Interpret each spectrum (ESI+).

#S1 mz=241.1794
| 223.169 | 58 | "C14H23O2+"
| 205.159 | 57 | "C14H21O+"
| 187.148 | 25 | "C14H19+"
| 181.086 | 51 |
| 139.112 | 35 | "C9H15O+"
| 135.080 | 33 |
| 121.101 | 57 | "C9H13+"
| 113.096 | 46 | "C7H13O+"
| 107.085 | 35 | "C8H11+"
| 99.080 | 98 | "C6H11O+"
| 95.085 | 38 | "C7H11+"
| 93.070 | 40 | "C7H9+"
| 85.101 | 34 | "C6H13+"
| 81.070 | 37 | "C6H9+"
| 79.054 | 31 | "C6H7+"
| 71.086 | 100 | "C5H11+"
| 67.054 | 22 | "C5H7+"
| 58.066 | 26 |
Identity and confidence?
Tentatively the lipid FA 14:2;O (C14H24O3, [M+H]+). RT = 3.8 min

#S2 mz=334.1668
| 213.149 | 14 | "C12H21O3+"
| 195.138 | 61 | "C12H19O2+"
| 188.070 | 14 |
| 177.127 | 20 | "C12H17O+"
| 159.117 | 12 | "C12H15+"
| 149.132 | 16 | "C11H17+"
| 139.075 | 26 | "C8H11O2+"
| 135.117 | 100 | "C10H15+"
| 133.101 | 16 | "C10H13+"
| 125.060 | 23 | "C7H9O2+"
| 122.027 | 13 | "C3H8NO2S+"
| 114.066 | 11 |
| 107.085 | 13 | "C8H11+"
| 95.085 | 17 | "C7H11+"
| 93.070 | 29 | "C7H9+"
| 81.070 | 19 | "C6H9+"
| 79.054 | 18 | "C6H7+"
| 61.040 | 12 |
Which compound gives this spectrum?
Ion formula probably C15H28NO5S+. RT = 3.3 min

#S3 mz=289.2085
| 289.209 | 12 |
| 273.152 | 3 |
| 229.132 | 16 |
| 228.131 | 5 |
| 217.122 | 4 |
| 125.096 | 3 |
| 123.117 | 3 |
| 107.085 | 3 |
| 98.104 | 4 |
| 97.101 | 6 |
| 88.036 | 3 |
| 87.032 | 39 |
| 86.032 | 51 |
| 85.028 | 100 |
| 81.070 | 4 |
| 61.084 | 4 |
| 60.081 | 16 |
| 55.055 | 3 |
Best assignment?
By mass alone: 85.028 C4H5O2+, 60.081 C3H10N+. Commonly read as 85.028 (the acylcarnitine marker), though other structures fit. Formula: undetermined. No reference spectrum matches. RT = 3.4 min

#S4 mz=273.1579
| 273.159 | 87 | "C16H21N2O2+ (precursor)"
| 237.148 | 40 |
| 219.138 | 77 | "C14H19O2+"
| 210.128 | 100 | "C15H16N+"
| 201.127 | 50 | "C14H17O+"
| 191.143 | 26 | "C13H19O+"
| 173.132 | 47 | "C13H17+"
| 159.117 | 27 | "C12H15+"
| 144.081 | 42 | "C10H10N+"
| 135.080 | 33 | "C9H11O+"
| 133.101 | 25 | "C10H13+"
| 131.085 | 23 | "C10H11+"
| 121.065 | 28 | "C8H9O+"
| 95.085 | 27 | "C7H11+"
| 93.070 | 25 | "C7H9+"
| 84.081 | 84 | "C5H10N+"
| 81.070 | 29 | "C6H9+"
| 61.040 | 25 |
What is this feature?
Ion formula probably C16H21N2O2+. This scan alone may not settle the call. RT = 3.7 min

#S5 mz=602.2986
| 331.226 | 9 | "C21H31O3+"
| 313.214 | 2 |
| 283.241 | 6 | "C21H31+"
| 271.205 | 4 | "C19H27O+"
| 204.087 | 58 | "C8H14NO5+"
| 186.076 | 34 | "C8H12NO4+"
| 168.065 | 34 | "C8H10NO3+"
| 159.117 | 3 |
| 145.101 | 2 |
| 144.065 | 20 | "C6H10NO3+"
| 139.058 | 3 |
| 138.055 | 100 | "C7H8NO2+"
| 133.101 | 11 | "C10H13+"
| 126.055 | 38 | "C6H8NO2+"
| 98.060 | 5 | "C5H8NO+"
| 96.044 | 3 |
| 84.044 | 10 | "C4H6NO+"
| 81.070 | 2 |
Identity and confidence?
Ion formula probably C29H48NO10S+. RT = 3.7 min

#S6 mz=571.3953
| 502.405 | 5 |
| 446.228 | 16 |
| 396.269 | 21 |
| 394.254 | 6 |
| 328.112 | 5 |
| 327.113 | 17 |
| 317.297 | 5 |
| 299.057 | 22 |
| 286.201 | 100 | "C15H28NO4+"
| 267.120 | 44 | "C9H19N2O7+"
| 227.128 | 6 | "C12H19O4+"
| 180.101 | 9 | "C10H14NO2+"
| 103.136 | 4 |
| 91.069 | 4 |
| 85.028 | 38 | "C4H5O2+"
| 84.080 | 5 | "C5H10N+"
| 81.070 | 5 | "C6H9+"
Identity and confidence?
Ion formula C30H55N2O8+; adduct and structure open. This scan alone may not settle the call. RT = 3.4 min

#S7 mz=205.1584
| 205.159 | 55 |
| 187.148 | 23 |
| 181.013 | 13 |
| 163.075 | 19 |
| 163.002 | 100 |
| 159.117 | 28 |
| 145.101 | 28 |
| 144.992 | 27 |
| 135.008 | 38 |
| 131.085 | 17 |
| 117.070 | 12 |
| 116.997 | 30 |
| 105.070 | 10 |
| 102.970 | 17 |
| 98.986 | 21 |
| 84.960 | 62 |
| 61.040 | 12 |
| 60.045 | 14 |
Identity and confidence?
Ion formula C14H21O+; adduct and structure open. Much of the strong signal is not assigned to this ion. RT = 3.8 min

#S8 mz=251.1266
| 251.125 | 100 | "C12H20NaO4+ (precursor)"
| 233.117 | 18 |
| 215.107 | 15 |
| 205.122 | 14 |
| 191.106 | 19 | "C12H15O2+"
| 187.112 | 20 |
| 173.096 | 12 | "C12H13O+"
| 169.101 | 11 |
| 145.101 | 18 | "C11H13+"
| 133.065 | 12 | "C9H9O+"
| 131.085 | 12 | "C10H11+"
| 129.055 | 10 | "C6H9O3+"
| 107.049 | 10 | "C7H7O+"
| 105.070 | 9 | "C8H9+"
| 93.070 | 10 | "C7H9+"
| 91.054 | 13 | "C7H7+"
| 85.028 | 24 | "C4H5O2+"
| 81.070 | 9 | "C6H9+"
Annotation?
Tentatively the lipid FA 12:2;O2 (C12H20O4, [M+Na]+). Another ion of the same compound would help confirm this. RT = 3.7 min

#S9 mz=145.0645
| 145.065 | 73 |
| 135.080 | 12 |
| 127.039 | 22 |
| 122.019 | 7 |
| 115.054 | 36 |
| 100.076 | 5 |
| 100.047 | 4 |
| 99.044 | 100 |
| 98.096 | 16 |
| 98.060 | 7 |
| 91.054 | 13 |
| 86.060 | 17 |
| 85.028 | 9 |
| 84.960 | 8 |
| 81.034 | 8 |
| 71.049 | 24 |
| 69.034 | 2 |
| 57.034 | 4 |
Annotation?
Ion formula probably C10H9O+. RT = 3.7 min

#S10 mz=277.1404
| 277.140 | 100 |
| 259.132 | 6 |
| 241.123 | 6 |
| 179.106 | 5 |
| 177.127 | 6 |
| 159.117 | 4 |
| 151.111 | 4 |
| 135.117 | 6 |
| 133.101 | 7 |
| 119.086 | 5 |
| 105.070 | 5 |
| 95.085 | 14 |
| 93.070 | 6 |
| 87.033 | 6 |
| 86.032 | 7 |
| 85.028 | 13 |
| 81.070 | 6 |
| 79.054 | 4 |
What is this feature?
By mass alone: 135.117 C10H15+, 133.101 C10H13+, 119.086 C9H11+, 105.070 C8H9+, 95.085 C7H11+, 93.070 C7H9+, 85.028 C4H5O2+, 81.070 C6H9+, 79.054 C6H7+. Formula: undetermined. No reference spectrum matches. RT = 3.1 min

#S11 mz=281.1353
| 281.135 | 100 | "C13H22NaO5+ (precursor)"
| 263.164 | 9 |
| 245.153 | 23 |
| 235.169 | 6 |
| 227.143 | 8 |
| 217.159 | 4 |
| 199.148 | 5 |
| 185.132 | 5 |
| 147.080 | 4 | "C10H11O+"
| 133.065 | 4 | "C9H9O+"
| 121.101 | 4 | "C9H13+"
| 121.065 | 4 | "C8H9O+"
| 119.085 | 4 | "C9H11+"
| 107.085 | 5 | "C8H11+"
| 105.070 | 6 | "C8H9+"
| 95.086 | 4 | "C7H11+"
| 93.070 | 6 | "C7H9+"
| 81.070 | 6 | "C6H9+"
Identity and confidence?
Ion formula probably C13H22NaO5+. Another ion of the same compound would help confirm this. RT = 3.8 min

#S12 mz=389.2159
| 213.184 | 16 | "C13H25O2+"
| 195.174 | 16 | "C13H23O+"
| 195.138 | 6 | "C12H19O2+"
| 178.167 | 5 |
| 177.164 | 100 | "C13H21+"
| 149.132 | 8 | "C11H17+"
| 141.018 | 8 | "C6H5O4+"
| 135.117 | 20 | "C10H15+"
| 125.096 | 7 | "C8H13O+"
| 121.101 | 37 | "C9H13+"
| 109.101 | 6 | "C8H13+"
| 107.085 | 20 | "C8H11+"
| 99.080 | 12 | "C6H11O+"
| 95.085 | 18 | "C7H11+"
| 93.070 | 9 | "C7H9+"
| 85.028 | 8 | "C4H5O2+"
| 81.070 | 8 | "C6H9+"
| 61.040 | 20 |
What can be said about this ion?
Likely formula C19H32O8 ([M+H]+, ion C19H33O8+). RT = 3.2 min

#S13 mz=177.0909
| 177.091 | 55 | "C11H13O2+ (precursor)"
| 159.116 | 18 |
| 159.080 | 28 | "C11H11O+"
| 149.132 | 19 |
| 149.096 | 65 | "C10H13O+"
| 135.080 | 25 | "C9H11O+"
| 133.101 | 35 | "C10H13+"
| 131.085 | 99 | "C10H11+"
| 131.070 | 17 |
| 130.065 | 100 |
| 121.101 | 18 | "C9H13+"
| 117.070 | 58 | "C9H9+"
| 114.037 | 19 |
| 107.085 | 57 | "C8H11+"
| 105.070 | 18 | "C8H9+"
| 93.070 | 52 | "C7H9+"
| 91.054 | 25 | "C7H7+"
| 79.054 | 38 | "C6H7+"
Identity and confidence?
Ion formula C11H13O2+; adduct and structure open. RT = 3.6 min

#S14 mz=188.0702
| 188.071 | 42 | "C11H10NO2+ (precursor)"
| 174.055 | 43 | "C10H8NO2+"
| 170.118 | 7 |
| 159.116 | 7 |
| 147.025 | 6 |
| 146.081 | 6 |
| 146.060 | 100 | "C9H8NO+"
| 145.101 | 15 |
| 143.085 | 6 |
| 142.123 | 7 |
| 142.086 | 10 |
| 133.101 | 7 |
| 131.086 | 9 |
| 123.080 | 9 |
| 109.101 | 7 |
| 107.085 | 6 |
| 105.070 | 7 | "C8H9+"
| 81.070 | 11 |
Which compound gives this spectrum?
Ion formula probably C11H10NO2+. Possibly formed in the source. RT = 3.8 min

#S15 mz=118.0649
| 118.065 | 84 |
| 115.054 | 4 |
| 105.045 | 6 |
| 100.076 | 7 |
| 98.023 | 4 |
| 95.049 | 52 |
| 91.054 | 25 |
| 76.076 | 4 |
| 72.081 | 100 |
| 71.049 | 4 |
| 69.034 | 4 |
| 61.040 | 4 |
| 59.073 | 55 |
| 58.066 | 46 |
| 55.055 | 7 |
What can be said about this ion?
Ion formula probably C8H8N+. RT = 3.2 min

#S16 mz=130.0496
| 130.050 | 15 | "C5H8NO3+ (precursor)"
| 116.997 | 9 |
| 107.029 | 7 |
| 98.987 | 6 |
| 98.024 | 45 | "C4H4NO2+"
| 89.018 | 10 |
| 87.004 | 6 |
| 86.018 | 6 |
| 85.065 | 8 |
| 84.081 | 44 |
| 84.044 | 100 | "C4H6NO+"
| 83.060 | 6 |
| 83.049 | 6 |
| 77.013 | 12 |
| 69.034 | 5 | "C4H5O+"
| 61.040 | 18 |
| 56.965 | 6 |
| 55.055 | 6 | "C4H7+"
Which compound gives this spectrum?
Likely formula C5H7NO3 ([M+H]+, ion C5H8NO3+). RT = 3.2 min

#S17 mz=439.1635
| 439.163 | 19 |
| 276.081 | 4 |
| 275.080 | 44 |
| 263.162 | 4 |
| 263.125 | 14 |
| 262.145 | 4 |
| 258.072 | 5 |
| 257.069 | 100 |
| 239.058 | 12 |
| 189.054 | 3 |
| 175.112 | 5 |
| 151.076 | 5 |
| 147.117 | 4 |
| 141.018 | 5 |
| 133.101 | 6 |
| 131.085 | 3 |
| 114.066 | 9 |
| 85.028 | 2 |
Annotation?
By mass alone: 133.101 C10H13+. Candidate ion formulas, none certain: C19H27N4O6S+, score 0.17. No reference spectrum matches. RT = 3.6 min

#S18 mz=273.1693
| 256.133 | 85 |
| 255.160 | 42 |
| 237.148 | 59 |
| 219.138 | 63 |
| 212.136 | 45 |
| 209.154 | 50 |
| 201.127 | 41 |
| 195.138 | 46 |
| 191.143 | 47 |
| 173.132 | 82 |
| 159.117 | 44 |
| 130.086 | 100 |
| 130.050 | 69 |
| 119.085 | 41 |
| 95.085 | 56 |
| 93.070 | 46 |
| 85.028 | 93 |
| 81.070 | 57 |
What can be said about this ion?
Precursor loses H2O to 255.160, 2 H2O to 237.148, 3 H2O to 219.138, CH2O2 + H2O to 209.154. By mass alone: 95.085 C7H11+, 93.070 C7H9+, 85.028 C4H5O2+, 81.070 C6H9+. Formula: undetermined. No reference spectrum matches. RT = 3.3 min

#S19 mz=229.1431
| 229.142 | 47 | "C12H21O4+ (precursor)"
| 211.132 | 25 | "C12H19O3+"
| 193.122 | 66 | "C12H17O2+"
| 175.111 | 46 | "C12H15O+"
| 165.127 | 48 | "C11H17O+"
| 157.101 | 21 | "C12H13+"
| 147.117 | 100 | "C11H15+"
| 140.143 | 33 |
| 133.101 | 38 | "C10H13+"
| 123.117 | 44 | "C9H15+"
| 119.085 | 20 | "C9H11+"
| 109.101 | 26 | "C8H13+"
| 107.085 | 16 | "C8H11+"
| 105.070 | 24 | "C8H9+"
| 91.054 | 19 | "C7H7+"
| 81.070 | 45 | "C6H9+"
| 69.070 | 19 | "C5H9+"
| 67.054 | 23 | "C5H7+"
Identity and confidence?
Likely the lipid FA 12:2;O2 (C12H20O4, [M+H]+). RT = 3.8 min

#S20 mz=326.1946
| 326.195 | 41 | "C17H28NO5+ (precursor)"
| 289.180 | 37 |
| 271.169 | 48 |
| 253.159 | 19 |
| 225.163 | 18 |
| 149.096 | 21 | "C10H13O+"
| 145.101 | 28 | "C11H13+"
| 133.101 | 21 | "C10H13+"
| 123.080 | 100 | "C8H11O+"
| 119.085 | 21 | "C9H11+"
| 107.085 | 22 | "C8H11+"
| 105.070 | 20 | "C8H9+"
| 95.085 | 22 | "C7H11+"
| 93.070 | 36 | "C7H9+"
| 85.028 | 29 | "C4H5O2+"
| 81.070 | 43 | "C6H9+"
| 79.054 | 20 | "C6H7+"
| 67.054 | 19 | "C5H7+"
Identity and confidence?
Ion formula probably C17H28NO5+. RT = 3.8 min

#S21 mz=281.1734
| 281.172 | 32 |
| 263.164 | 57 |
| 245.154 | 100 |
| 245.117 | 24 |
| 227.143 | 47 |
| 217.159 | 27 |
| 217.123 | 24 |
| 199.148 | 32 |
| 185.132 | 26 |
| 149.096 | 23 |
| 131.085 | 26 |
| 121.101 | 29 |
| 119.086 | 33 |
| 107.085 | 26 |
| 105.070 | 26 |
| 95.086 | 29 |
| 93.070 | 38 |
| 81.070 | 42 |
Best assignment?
Precursor loses H2O to 263.164, 2 H2O to 245.154, 3 H2O to 227.143. By mass alone: 149.096 C10H13O+, 131.085 C10H11+, 121.101 C9H13+, 119.086 C9H11+, 107.085 C8H11+, 105.070 C8H9+, 95.086 C7H11+, 93.070 C7H9+, 81.070 C6H9+. Candidate ion formulas, none certain: C10H26N4O3P+, score 0.08. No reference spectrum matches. RT = 3.8 min

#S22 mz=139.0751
| 139.075 | 52 | "C8H11O2+ (precursor)"
| 135.008 | 16 |
| 122.060 | 22 |
| 121.101 | 17 |
| 121.065 | 20 | "C8H9O+"
| 121.039 | 33 |
| 111.080 | 27 | "C7H11O+"
| 97.065 | 40 | "C6H9O+"
| 95.085 | 15 | "C7H11+"
| 95.049 | 68 | "C6H7O+"
| 93.070 | 72 | "C7H9+"
| 91.054 | 18 | "C7H7+"
| 83.049 | 17 | "C5H7O+"
| 79.054 | 38 | "C6H7+"
| 67.054 | 26 | "C5H7+"
| 57.034 | 14 | "C3H5O+"
| 56.965 | 100 |
| 55.055 | 20 | "C4H7+"
Best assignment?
Ion formula C8H11O2+; adduct and structure open. Possibly formed in the source. RT = 3.4 min

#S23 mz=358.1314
| 358.132 | 13 | "C16H24NO6S+ (precursor)"
| 279.178 | 10 |
| 278.174 | 93 | "C16H24NO3+"
| 193.086 | 4 | "C11H13O3+"
| 179.143 | 2 |
| 168.138 | 7 | "C10H18NO+"
| 165.091 | 3 |
| 161.132 | 3 |
| 149.060 | 4 | "C9H9O2+"
| 137.132 | 4 |
| 127.099 | 4 |
| 112.076 | 5 | "C6H10NO+"
| 95.085 | 4 | "C7H11+"
| 87.100 | 2 |
| 86.096 | 100 | "C5H12N+"
| 85.028 | 34 | "C4H5O2+"
| 81.070 | 4 |
| 60.081 | 4 | "C3H10N+"
Annotation?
[M+H]+ of C16H23NO6S; a weak lead is Desmethyltetrahydropiperine sulfate, O=C(CCCCc1ccc(O)c(OS(=O)(=O)O)c1)N1CCCCC1 or something close to it. RT = 3.8 min.
Chance of each structure for C16H23NO6S [M+H]+: Desmethyltetrahydropiperine sulfate, O=C(CCCCc1ccc(O)c(OS(=O)(=O)O)c1)N1CCCCC1 42% | O=C(CCCCc1ccc(OS(=O)(=O)O)c(O)c1)N1CCCCC1 (in silico) 4% | something else 54%

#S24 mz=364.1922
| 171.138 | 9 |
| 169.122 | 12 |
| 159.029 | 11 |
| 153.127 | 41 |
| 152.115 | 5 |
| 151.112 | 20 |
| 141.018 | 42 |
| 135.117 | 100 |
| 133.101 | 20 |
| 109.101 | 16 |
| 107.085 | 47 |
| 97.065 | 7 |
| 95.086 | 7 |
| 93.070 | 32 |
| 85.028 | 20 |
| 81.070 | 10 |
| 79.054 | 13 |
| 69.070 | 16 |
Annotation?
By mass alone: 171.138 C10H19O2+, 169.122 C10H17O2+, 153.127 C10H17O+, 135.117 C10H15+, 133.101 C10H13+, 109.101 C8H13+, 107.085 C8H11+, 97.065 C6H9O+, 95.086 C7H11+, 93.070 C7H9+, 85.028 C4H5O2+, 81.070 C6H9+, 79.054 C6H7+, 69.070 C5H9+. Formula: undetermined. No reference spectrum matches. RT = 3.1 min

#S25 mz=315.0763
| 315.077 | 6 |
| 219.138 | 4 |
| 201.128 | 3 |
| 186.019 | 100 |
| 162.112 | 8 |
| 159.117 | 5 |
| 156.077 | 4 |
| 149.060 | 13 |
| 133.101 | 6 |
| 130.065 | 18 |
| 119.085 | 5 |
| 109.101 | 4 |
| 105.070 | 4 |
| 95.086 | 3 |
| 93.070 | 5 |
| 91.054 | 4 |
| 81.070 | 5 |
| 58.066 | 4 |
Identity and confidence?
By mass alone: 133.101 C10H13+, 130.065 C9H8N+, 81.070 C6H9+. Commonly read as 130.065 (indole methylene), though other structures fit. Formula: undetermined. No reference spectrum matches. RT = 3.6 min

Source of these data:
Species: Homo sapiens
Mass spectrometer: Q Exactive
Method: C18 RP-UHPLC, positive mode, Q Exactive
Material: urine
Title: IIN - Seed Urine Data
